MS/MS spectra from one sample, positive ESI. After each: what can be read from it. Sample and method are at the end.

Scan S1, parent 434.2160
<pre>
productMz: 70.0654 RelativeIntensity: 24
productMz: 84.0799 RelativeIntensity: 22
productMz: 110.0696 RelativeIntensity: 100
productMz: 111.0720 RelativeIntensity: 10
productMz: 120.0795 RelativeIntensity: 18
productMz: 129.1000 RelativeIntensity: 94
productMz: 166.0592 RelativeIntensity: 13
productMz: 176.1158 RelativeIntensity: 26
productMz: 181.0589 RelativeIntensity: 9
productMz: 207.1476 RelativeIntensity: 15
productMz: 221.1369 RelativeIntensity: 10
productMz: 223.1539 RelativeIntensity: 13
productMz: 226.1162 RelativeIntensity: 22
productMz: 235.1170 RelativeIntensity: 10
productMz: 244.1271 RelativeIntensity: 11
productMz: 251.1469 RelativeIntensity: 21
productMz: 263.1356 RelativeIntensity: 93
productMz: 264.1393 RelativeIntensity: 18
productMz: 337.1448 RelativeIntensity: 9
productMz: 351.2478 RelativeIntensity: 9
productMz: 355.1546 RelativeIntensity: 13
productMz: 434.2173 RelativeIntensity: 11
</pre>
Tentative composition C23H32NO7+. This ion alone may not settle the call. RT = 216 s

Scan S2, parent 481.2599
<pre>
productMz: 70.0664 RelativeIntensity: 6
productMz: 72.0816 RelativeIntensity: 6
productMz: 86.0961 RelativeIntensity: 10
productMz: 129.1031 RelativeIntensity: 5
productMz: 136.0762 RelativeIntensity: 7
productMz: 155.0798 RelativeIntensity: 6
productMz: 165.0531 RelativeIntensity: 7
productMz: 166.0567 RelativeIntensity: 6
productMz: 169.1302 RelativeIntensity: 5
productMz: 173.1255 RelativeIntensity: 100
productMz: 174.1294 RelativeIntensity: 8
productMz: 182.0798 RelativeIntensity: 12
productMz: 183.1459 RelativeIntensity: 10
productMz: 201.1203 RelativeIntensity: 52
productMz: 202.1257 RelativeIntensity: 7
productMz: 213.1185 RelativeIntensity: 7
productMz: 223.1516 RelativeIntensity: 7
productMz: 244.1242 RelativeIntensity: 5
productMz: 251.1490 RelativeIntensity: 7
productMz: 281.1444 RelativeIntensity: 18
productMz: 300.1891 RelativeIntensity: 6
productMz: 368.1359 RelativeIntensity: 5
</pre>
Tentative composition C20H42NaO11+. This ion alone may not settle the call. Much of the strong signal is not assigned to this ion. RT = 211 s

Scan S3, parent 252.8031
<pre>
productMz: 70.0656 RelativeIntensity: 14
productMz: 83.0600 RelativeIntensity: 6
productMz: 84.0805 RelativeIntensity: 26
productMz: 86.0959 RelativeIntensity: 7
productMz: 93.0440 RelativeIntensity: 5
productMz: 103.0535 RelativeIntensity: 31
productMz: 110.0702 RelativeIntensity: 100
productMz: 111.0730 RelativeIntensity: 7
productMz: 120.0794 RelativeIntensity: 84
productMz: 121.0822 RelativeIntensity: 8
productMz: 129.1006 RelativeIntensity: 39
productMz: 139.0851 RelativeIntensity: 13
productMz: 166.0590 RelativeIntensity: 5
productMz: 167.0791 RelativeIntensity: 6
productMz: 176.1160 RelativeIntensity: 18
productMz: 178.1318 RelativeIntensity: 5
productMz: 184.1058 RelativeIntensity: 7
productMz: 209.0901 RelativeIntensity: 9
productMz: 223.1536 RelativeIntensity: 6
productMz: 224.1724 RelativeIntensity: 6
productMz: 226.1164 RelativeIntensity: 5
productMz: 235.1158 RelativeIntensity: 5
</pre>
Unassigned. RT = 192 s

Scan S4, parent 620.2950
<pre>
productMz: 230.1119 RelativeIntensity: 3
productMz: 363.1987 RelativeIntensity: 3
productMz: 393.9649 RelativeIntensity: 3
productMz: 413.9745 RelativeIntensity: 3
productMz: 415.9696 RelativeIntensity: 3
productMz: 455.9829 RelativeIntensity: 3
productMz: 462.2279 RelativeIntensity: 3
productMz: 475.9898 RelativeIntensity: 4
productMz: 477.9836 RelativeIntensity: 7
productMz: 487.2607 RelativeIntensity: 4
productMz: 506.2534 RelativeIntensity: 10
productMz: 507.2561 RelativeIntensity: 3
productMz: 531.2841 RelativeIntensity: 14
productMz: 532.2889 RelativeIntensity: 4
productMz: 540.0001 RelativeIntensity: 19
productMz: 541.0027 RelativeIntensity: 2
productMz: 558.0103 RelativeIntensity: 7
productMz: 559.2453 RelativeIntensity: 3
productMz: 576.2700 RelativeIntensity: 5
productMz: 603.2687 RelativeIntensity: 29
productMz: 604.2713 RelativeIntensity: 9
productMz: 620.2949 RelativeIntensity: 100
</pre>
Tentative composition C26H43N7NaO9+. This ion alone may not settle the call. RT = 182 s

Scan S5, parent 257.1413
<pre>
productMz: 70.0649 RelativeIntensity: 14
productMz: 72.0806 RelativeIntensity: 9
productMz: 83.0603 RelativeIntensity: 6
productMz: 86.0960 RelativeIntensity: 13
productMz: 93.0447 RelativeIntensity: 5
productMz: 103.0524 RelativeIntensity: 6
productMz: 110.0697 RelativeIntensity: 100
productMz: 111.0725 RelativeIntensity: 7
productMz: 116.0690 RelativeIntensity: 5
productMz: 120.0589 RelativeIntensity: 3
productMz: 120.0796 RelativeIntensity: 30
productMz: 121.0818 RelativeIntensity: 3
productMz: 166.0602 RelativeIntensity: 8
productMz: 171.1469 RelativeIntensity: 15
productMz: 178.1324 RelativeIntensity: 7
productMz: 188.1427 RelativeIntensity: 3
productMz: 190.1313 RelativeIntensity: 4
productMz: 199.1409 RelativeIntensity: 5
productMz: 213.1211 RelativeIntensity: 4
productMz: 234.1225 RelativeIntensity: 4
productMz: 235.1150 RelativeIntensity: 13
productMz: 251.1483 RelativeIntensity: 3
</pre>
By mass alone: 86.0960 C5H12N+, 83.0603 C4H7N2+, 72.0806 C4H10N+, 70.0649 C4H8N+. RT = 198 s

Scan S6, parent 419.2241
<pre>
productMz: 70.0655 RelativeIntensity: 10 id: C4H8N+
productMz: 72.0810 RelativeIntensity: 2
productMz: 116.0696 RelativeIntensity: 3
productMz: 120.0793 RelativeIntensity: 5 id: C8H10N+
productMz: 127.0850 RelativeIntensity: 87 id: C6H11N2O+
productMz: 128.0886 RelativeIntensity: 7
productMz: 155.0796 RelativeIntensity: 100
productMz: 156.0820 RelativeIntensity: 9
productMz: 169.1317 RelativeIntensity: 11 id: C9H17N2O+
productMz: 197.1266 RelativeIntensity: 4
productMz: 213.1198 RelativeIntensity: 2
productMz: 226.1522 RelativeIntensity: 7
productMz: 254.1463 RelativeIntensity: 6
productMz: 265.1527 RelativeIntensity: 2
</pre>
Ion C21H31N4O5+, likely [M+H]+ of C21H30N4O5; structure open. RT = 214 s.
Chance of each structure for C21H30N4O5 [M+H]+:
- CC(C)C(NC(=O)C1CCCN1C(=O)CN)C(=O)NC(Cc1ccccc1)C(=O)O (in silico) 0.16
- none of these 0.84

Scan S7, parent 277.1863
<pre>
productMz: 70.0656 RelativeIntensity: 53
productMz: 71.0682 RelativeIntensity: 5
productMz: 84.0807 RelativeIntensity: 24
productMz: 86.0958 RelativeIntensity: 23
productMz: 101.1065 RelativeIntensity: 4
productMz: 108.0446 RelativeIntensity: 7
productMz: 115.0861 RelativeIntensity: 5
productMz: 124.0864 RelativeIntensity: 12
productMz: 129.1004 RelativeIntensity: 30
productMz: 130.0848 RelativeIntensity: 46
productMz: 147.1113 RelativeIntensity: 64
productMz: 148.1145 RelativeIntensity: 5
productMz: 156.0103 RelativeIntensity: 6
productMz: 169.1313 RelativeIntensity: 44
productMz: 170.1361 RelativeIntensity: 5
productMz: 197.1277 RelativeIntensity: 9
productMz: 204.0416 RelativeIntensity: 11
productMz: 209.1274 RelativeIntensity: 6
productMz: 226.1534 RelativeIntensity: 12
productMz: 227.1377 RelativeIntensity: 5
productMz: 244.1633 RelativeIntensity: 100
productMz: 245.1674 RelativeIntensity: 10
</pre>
By mass alone: 147.1113 C6H15N2O2+, 86.0958 C5H12N+, 84.0807 C5H10N+, 70.0656 C4H8N+. Tentative formulas, best first: C11H25N4O4+ (71% of fragment height). RT = 179 s

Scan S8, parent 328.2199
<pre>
productMz: 70.0658 RelativeIntensity: 22 id: C4H8N+
productMz: 72.0807 RelativeIntensity: 5 id: C4H10N+
productMz: 86.0959 RelativeIntensity: 3
productMz: 110.0705 RelativeIntensity: 4
productMz: 136.0738 RelativeIntensity: 10
productMz: 169.1316 RelativeIntensity: 26
productMz: 170.1368 RelativeIntensity: 2
productMz: 183.1482 RelativeIntensity: 7 id: C10H19N2O+
productMz: 197.1263 RelativeIntensity: 6 id: C10H17N2O2+
productMz: 229.1521 RelativeIntensity: 100 id: C11H21N2O3+
productMz: 230.1544 RelativeIntensity: 10
productMz: 231.1217 RelativeIntensity: 3
productMz: 231.1655 RelativeIntensity: 4
</pre>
[M+H]+ of C16H29N3O4; a weak lead is Diprotin B, CC(C)CC(NC(=O)C1CCCN1C(=O)C(N)C(C)C)C(=O)O or something close to it. Likely class: Carboxylic acids and derivatives. RT = 184 s.
Chance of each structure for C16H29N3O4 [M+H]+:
- Diprotin B, CC(C)CC(NC(=O)C1CCCN1C(=O)C(N)C(C)C)C(=O)O 0.30
- CCC(C)C(NC(=O)C1CCCN1C(=O)C(N)C(C)C)C(=O)O 0.11
- none of these 0.59

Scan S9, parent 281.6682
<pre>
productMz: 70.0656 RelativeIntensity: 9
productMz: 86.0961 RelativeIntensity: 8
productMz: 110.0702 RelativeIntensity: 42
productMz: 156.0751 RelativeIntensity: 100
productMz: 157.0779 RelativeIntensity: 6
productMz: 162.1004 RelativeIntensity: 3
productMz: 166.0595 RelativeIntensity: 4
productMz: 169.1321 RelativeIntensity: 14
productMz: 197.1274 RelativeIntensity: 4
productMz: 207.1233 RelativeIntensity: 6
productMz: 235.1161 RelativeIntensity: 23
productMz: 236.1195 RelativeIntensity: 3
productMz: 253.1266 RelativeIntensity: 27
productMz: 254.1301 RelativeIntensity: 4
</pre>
By mass alone: 70.0656 C4H8N+. RT = 184 s

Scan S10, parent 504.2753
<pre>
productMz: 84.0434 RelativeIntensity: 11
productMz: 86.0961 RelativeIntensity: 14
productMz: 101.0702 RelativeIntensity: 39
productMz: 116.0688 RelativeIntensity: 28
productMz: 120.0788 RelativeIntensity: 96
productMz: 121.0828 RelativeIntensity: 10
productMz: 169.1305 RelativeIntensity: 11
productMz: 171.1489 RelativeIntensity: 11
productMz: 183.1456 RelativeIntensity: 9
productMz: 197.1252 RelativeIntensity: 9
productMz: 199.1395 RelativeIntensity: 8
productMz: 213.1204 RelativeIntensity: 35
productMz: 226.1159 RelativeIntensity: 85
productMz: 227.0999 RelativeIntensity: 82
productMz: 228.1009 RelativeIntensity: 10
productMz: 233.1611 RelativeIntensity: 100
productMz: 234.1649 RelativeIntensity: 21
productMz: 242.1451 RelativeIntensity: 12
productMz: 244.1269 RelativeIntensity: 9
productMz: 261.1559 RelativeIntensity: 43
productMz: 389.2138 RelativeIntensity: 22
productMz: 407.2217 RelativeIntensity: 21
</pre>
By mass alone: 101.0702 C4H9N2O+, 86.0961 C5H12N+. RT = 212 s

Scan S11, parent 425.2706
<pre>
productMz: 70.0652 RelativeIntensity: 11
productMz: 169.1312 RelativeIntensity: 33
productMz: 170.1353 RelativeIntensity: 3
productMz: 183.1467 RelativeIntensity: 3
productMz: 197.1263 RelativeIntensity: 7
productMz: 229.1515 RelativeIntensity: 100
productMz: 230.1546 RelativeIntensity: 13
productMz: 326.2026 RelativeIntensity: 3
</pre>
Ion C21H37N4O5+, likely [M+H]+ of C21H36N4O5; structure open. Much of the strong signal is not assigned to this ion. RT = 209 s

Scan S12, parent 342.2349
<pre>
productMz: 70.0654 RelativeIntensity: 8 id: C4H8N+
productMz: 84.0437 RelativeIntensity: 5 id: C4H6NO+
productMz: 86.0960 RelativeIntensity: 93 id: C5H12N+
productMz: 87.0990 RelativeIntensity: 6
productMz: 90.0543 RelativeIntensity: 3
productMz: 110.0705 RelativeIntensity: 17 id: C5H8N3+
productMz: 116.0693 RelativeIntensity: 100 id: C5H10NO2+
productMz: 117.0729 RelativeIntensity: 6
productMz: 120.0788 RelativeIntensity: 5
productMz: 129.1003 RelativeIntensity: 10
productMz: 155.0791 RelativeIntensity: 3
productMz: 166.0584 RelativeIntensity: 3
productMz: 199.1784 RelativeIntensity: 47 id: C11H23N2O+
productMz: 200.1817 RelativeIntensity: 6
productMz: 217.1315 RelativeIntensity: 8
productMz: 226.1161 RelativeIntensity: 4
productMz: 227.1720 RelativeIntensity: 10
productMz: 229.1516 RelativeIntensity: 20
productMz: 235.1122 RelativeIntensity: 3
productMz: 244.1245 RelativeIntensity: 4
productMz: 251.1472 RelativeIntensity: 3
productMz: 339.1949 RelativeIntensity: 3
</pre>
[M+H]+ of C17H31N3O4; a weak lead is Ile-Ile-Pro, CCC(C)C(N)C(=O)NC(C(=O)N1CCCC1C(=O)O)C(C)CC or something close to it. RT = 197 s.
Chance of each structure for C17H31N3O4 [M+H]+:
- Ile-Ile-Pro, CCC(C)C(N)C(=O)NC(C(=O)N1CCCC1C(=O)O)C(C)CC 0.06
- Ile-Leu-Pro, CCC(C)C(N)C(=O)NC(CC(C)C)C(=O)N1CCCC1C(=O)O 0.04
- none of these 0.90

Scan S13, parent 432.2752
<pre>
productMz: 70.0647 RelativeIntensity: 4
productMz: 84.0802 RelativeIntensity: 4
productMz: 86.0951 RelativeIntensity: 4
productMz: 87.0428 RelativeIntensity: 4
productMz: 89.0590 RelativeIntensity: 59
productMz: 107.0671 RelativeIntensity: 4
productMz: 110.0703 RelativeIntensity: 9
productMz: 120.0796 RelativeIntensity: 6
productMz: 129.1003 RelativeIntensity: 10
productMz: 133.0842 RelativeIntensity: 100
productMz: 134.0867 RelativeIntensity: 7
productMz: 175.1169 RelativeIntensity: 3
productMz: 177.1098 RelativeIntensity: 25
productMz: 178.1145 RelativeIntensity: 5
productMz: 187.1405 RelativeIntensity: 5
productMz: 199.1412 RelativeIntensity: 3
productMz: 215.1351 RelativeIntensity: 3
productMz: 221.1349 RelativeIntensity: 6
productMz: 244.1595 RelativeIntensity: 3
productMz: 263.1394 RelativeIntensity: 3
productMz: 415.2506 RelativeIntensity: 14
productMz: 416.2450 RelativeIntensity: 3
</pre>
Precursor loses NH3 to 415.2506. By mass alone: 89.0590 C4H9O2+. RT = 210 s

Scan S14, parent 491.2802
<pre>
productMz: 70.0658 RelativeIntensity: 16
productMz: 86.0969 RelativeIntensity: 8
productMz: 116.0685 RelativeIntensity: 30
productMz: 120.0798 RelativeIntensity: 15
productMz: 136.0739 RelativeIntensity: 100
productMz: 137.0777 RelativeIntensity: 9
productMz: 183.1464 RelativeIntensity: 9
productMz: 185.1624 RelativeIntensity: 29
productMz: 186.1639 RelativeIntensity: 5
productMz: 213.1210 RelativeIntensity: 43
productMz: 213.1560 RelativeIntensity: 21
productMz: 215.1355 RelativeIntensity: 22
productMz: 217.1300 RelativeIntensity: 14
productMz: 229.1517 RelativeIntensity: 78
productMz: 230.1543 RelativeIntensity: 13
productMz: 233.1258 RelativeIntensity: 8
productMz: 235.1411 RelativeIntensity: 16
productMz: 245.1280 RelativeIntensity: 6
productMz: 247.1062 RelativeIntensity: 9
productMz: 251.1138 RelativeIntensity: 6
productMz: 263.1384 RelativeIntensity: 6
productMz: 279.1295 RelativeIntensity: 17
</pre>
By mass alone: 86.0969 C5H12N+, 70.0658 C4H8N+. RT = 219 s

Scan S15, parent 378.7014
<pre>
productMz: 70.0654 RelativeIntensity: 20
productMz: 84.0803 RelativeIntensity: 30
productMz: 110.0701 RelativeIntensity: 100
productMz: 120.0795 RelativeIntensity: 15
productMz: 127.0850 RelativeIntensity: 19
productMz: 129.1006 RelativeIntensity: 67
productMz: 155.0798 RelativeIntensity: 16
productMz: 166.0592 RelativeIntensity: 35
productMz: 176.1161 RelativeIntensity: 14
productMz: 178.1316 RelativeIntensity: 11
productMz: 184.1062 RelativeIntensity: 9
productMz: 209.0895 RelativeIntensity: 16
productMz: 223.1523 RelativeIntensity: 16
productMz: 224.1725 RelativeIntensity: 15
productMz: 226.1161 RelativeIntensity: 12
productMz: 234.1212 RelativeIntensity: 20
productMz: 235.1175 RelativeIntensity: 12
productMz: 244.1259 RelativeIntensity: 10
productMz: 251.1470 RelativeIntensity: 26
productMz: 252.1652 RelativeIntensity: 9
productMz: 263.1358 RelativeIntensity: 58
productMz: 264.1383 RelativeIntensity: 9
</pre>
By mass alone: 84.0803 C5H10N+, 70.0654 C4H8N+. RT = 191 s

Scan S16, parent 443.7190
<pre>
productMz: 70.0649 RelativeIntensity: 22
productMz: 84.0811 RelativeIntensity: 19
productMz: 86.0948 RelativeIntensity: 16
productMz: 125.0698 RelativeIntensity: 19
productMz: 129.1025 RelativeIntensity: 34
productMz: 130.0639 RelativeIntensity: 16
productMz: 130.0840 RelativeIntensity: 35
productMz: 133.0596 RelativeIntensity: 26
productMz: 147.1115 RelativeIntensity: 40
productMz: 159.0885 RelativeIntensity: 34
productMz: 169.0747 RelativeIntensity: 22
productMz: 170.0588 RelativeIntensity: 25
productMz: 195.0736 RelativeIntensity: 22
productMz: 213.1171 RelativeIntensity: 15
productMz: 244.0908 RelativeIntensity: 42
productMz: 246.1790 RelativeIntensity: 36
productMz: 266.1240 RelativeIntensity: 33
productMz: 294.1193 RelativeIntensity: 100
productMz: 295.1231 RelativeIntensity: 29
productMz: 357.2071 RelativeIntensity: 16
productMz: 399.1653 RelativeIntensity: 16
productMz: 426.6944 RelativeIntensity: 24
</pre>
Precursor loses NH3 to 426.6944. By mass alone: 147.1115 C6H15N2O2+, 129.1025 C6H13N2O+, 84.0811 C5H10N+, 70.0649 C4H8N+. RT = 204 s

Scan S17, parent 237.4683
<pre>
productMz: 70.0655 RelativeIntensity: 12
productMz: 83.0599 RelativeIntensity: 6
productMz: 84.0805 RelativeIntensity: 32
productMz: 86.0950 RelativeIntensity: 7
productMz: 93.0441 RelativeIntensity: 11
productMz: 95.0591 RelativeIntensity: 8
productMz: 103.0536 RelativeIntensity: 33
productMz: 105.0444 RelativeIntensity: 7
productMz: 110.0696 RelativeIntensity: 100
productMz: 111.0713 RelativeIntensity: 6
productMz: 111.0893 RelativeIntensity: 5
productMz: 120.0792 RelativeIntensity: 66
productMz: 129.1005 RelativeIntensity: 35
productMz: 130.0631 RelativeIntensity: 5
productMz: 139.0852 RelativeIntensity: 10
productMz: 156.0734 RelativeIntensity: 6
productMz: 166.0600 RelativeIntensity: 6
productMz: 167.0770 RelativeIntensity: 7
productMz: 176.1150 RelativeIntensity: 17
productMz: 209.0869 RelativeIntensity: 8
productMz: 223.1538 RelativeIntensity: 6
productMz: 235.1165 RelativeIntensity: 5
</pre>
Unassigned. RT = 190 s

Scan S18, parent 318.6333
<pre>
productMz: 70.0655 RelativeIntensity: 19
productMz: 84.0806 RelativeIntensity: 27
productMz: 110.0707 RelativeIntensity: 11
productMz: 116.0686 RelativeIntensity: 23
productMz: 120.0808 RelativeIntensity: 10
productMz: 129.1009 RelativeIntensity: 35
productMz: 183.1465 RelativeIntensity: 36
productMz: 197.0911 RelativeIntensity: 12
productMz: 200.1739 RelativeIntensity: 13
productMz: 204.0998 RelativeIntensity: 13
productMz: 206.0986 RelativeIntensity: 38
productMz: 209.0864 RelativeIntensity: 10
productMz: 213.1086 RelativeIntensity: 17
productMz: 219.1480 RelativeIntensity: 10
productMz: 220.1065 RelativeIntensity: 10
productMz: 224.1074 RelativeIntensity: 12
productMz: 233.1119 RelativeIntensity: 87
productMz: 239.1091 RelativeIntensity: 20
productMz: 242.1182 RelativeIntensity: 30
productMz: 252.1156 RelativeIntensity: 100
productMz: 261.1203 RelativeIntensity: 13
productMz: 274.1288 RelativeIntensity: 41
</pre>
By mass alone: 84.0806 C5H10N+, 70.0655 C4H8N+. RT = 182 s

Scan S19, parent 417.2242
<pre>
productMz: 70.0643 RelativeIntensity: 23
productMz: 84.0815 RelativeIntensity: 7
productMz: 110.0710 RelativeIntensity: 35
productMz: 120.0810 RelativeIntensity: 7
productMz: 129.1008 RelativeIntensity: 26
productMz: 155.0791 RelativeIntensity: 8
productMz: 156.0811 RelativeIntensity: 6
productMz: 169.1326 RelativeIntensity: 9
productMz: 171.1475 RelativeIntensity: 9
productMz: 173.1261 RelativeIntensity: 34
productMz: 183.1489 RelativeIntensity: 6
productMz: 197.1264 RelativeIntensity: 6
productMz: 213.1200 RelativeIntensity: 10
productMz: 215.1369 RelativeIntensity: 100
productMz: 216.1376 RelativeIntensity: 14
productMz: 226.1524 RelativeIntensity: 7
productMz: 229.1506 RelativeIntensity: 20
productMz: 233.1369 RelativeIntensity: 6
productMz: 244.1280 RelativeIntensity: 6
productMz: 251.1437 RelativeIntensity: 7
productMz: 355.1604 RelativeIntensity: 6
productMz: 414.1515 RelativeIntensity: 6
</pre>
Tentative composition C23H30N4NaO2+. This ion alone may not settle the call. Much of the strong signal is not assigned to this ion. RT = 207 s

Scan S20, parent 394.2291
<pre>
productMz: 72.0813 RelativeIntensity: 20 id: C4H10N+
productMz: 84.0798 RelativeIntensity: 3
productMz: 86.0960 RelativeIntensity: 50 id: C5H12N+
productMz: 100.0757 RelativeIntensity: 3
productMz: 110.0698 RelativeIntensity: 16 id: C5H8N3+
productMz: 116.0695 RelativeIntensity: 5 id: C5H10NO2+
productMz: 129.0999 RelativeIntensity: 7
productMz: 132.0799 RelativeIntensity: 5 id: C9H10N+
productMz: 136.0755 RelativeIntensity: 23 id: C8H10NO+
productMz: 159.0907 RelativeIntensity: 8 id: C10H11N2+
productMz: 165.0526 RelativeIntensity: 25 id: C7H7N3O2+•
productMz: 166.0551 RelativeIntensity: 4
productMz: 170.0574 RelativeIntensity: 5
productMz: 171.1472 RelativeIntensity: 4
productMz: 182.0779 RelativeIntensity: 25 id: C4H12N3O5+
productMz: 185.1622 RelativeIntensity: 100
productMz: 186.1676 RelativeIntensity: 15
productMz: 213.1213 RelativeIntensity: 4
productMz: 213.1554 RelativeIntensity: 11
productMz: 235.1143 RelativeIntensity: 3
productMz: 269.1019 RelativeIntensity: 4
productMz: 281.1471 RelativeIntensity: 11 id: C14H21N2O4+
</pre>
Tentative composition C20H32N3O5+. A better scan would help confirm this. RT = 197 s.
Chance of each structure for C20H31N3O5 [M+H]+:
- Leu-Val-Tyr, CC(C)CC(N)C(=O)NC(C(=O)NC(Cc1ccc(O)cc1)C(=O)O)C(C)C 0.04
- Val-Ile-Tyr, CCC(C)C(NC(=O)C(N)C(C)C)C(=O)NC(Cc1ccc(O)cc1)C(=O)O 0.04
- Ile-Val-Tyr, CCC(C)C(N)C(=O)NC(C(=O)NC(Cc1ccc(O)cc1)C(=O)O)C(C)C 0.03
- none of these 0.89

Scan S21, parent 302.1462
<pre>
productMz: 114.0537 RelativeIntensity: 7 id: C5H8NO2+
productMz: 116.0685 RelativeIntensity: 7
productMz: 125.0688 RelativeIntensity: 4
productMz: 130.0634 RelativeIntensity: 13
productMz: 132.0792 RelativeIntensity: 37 id: C9H10N+
productMz: 133.0819 RelativeIntensity: 4
productMz: 142.0628 RelativeIntensity: 7
productMz: 144.0787 RelativeIntensity: 9
productMz: 159.0897 RelativeIntensity: 100
productMz: 160.0927 RelativeIntensity: 10
productMz: 170.0581 RelativeIntensity: 17
productMz: 171.0657 RelativeIntensity: 2
productMz: 172.0732 RelativeIntensity: 3
productMz: 285.1196 RelativeIntensity: 5
</pre>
Likely trp-pro, NC(Cc1c[nH]c2ccccc12)C(=O)N1CCCC1C(=O)O or a close isomer (C16H19N3O3, [M+H]+). RT = 193 s.
Chance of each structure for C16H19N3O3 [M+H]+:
- trp-pro, NC(Cc1c[nH]c2ccccc12)C(=O)N1CCCC1C(=O)O 0.83
- none of these 0.17

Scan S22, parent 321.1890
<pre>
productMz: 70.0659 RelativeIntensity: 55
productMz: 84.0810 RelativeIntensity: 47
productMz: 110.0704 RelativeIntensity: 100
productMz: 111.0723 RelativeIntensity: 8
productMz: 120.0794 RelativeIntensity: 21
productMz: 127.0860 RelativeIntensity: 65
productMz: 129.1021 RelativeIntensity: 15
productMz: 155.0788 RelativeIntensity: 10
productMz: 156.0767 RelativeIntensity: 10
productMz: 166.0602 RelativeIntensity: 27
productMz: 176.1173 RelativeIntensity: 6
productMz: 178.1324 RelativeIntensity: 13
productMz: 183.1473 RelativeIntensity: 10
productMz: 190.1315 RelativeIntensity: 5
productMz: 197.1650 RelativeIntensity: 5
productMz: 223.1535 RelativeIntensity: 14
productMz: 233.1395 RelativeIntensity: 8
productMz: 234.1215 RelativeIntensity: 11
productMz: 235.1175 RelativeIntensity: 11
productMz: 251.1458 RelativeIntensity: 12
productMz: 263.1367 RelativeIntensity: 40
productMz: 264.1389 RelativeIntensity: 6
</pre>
By mass alone: 84.0810 C5H10N+, 70.0659 C4H8N+. RT = 175 s

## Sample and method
Source given for the study: food metagenome
MS platform: maXis
Extract: ethanol-water
Material: food
Method: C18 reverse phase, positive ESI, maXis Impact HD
Title: GFOP - Food - Plate1-26;28
Keywords: Food, Global FoodOmics, GFOP, Beverage
